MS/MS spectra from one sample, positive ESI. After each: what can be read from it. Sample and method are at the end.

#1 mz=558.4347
{"productMz": [109.104, 133.099, 141.090, 169.123, 355.284, 369.272, 383.307, 383.323, 397.298, 458.416, 541.119, 541.406, 541.419, 558.437], "ab": [3.3, 5.6, 6.4, 8.2, 48.7, 15.7, 10.3, 23.4, 12.3, 4.0, 5.9, 8.8, 4.4, 100.0], "annotation": ["", "", "C8H13O2+", "C10H17O2+", "C21H39O4+", "", "", "", "C23H41O5+", "", "", "", "", "precursor"]}
-> Tentative composition C31H60NO7+. tR 5.0 min.

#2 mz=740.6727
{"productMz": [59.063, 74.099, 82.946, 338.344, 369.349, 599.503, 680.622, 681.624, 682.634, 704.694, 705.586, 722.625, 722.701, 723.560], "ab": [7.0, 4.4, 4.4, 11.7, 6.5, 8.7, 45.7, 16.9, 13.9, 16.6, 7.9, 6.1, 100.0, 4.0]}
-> Tentative composition C45H90NO6+. tR 9.1 min.

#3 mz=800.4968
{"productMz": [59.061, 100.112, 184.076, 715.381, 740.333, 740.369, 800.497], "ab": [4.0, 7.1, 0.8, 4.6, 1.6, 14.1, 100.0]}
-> Fragments with one fitting formula: 100.112 C6H14N+, 59.061 C2H7N2+. tR 3.7 min.

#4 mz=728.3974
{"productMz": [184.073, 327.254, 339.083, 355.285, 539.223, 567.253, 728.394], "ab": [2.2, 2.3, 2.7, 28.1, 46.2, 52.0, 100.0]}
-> Formula candidates: C38H59NNaO11+, score 0.24. tR 5.7 min.

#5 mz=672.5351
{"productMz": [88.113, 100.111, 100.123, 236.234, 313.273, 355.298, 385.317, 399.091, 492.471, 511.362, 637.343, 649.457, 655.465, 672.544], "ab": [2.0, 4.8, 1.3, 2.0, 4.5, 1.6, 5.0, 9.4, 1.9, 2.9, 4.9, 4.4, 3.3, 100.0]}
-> Precursor loses C6H12O6 to 492.471. Fragments with one fitting formula: 100.111 C6H14N+, 88.113 C5H14N+. tR 5.1 min.

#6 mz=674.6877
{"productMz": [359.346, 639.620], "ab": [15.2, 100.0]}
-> Likely inorganic or metal-containing ion. Confidence 0.80. tR 9.2 min.

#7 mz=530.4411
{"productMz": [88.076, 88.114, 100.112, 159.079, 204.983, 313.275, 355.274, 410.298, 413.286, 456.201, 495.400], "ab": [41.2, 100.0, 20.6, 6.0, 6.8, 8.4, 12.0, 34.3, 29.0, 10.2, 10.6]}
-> Fragments with one fitting formula: 100.112 C6H14N+, 88.076 C4H10NO+. tR 4.3 min.

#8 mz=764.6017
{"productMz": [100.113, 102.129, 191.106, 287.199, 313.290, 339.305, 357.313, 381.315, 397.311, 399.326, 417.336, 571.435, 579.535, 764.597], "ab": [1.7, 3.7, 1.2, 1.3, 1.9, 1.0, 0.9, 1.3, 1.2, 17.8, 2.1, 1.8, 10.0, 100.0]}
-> Fragments with one fitting formula: 102.129 C6H16N+, 100.113 C6H14N+. tR 9.4 min.

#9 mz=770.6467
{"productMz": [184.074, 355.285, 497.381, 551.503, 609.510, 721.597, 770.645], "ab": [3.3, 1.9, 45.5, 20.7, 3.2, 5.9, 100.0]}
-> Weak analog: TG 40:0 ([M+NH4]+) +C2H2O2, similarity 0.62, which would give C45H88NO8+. tR 8.5 min.

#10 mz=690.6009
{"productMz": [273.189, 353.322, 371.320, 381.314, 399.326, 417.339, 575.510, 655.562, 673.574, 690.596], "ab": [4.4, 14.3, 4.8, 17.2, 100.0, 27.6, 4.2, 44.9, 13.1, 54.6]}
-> Precursor loses NH3 to 673.574, H2O + NH3 to 655.562. tR 8.0 min.

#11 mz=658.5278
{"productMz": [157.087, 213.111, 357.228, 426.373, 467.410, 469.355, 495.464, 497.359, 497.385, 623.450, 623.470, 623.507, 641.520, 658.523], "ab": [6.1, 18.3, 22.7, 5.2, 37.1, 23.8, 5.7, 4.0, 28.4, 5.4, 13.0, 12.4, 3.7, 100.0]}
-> Fragments with one fitting formula: 157.087 C8H13O3+. Formula candidates: C37H72NO8+, score 0.10. tR 5.6 min.

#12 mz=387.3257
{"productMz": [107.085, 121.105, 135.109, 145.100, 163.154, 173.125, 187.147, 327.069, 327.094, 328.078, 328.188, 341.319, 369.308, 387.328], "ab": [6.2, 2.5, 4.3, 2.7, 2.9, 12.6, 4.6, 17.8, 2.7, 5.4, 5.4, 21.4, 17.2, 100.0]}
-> Tentative composition C26H43O2+. tR 3.7 min.

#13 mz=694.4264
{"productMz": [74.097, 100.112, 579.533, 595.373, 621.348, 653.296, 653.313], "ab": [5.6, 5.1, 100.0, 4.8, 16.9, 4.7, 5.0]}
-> Fragments with one fitting formula: 100.112 C6H14N+, 74.097 C4H12N+. tR 5.3 min.

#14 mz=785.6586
{"productMz": [125.000, 184.073, 185.076, 783.081], "ab": [9.5, 100.0, 42.2, 15.0], "annotation": ["C2H6O4P+", "C5H15NO4P+", "", ""]}
-> Probably SM 40:2;O2, C45H89N2O6P, as [M+H]+. Confidence 0.86. tR 6.4 min.

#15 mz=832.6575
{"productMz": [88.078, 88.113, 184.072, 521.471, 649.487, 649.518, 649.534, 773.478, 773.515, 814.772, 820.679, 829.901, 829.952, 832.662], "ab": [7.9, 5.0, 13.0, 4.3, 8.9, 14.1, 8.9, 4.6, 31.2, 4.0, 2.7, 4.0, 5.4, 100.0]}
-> Fragments with one fitting formula: 88.113 C5H14N+. tR 9.5 min.

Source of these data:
Sample origin: Homo sapiens
Treatment: peak exercise
Material: plasma
Method: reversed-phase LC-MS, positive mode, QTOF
Clinical group: healthy control
Project: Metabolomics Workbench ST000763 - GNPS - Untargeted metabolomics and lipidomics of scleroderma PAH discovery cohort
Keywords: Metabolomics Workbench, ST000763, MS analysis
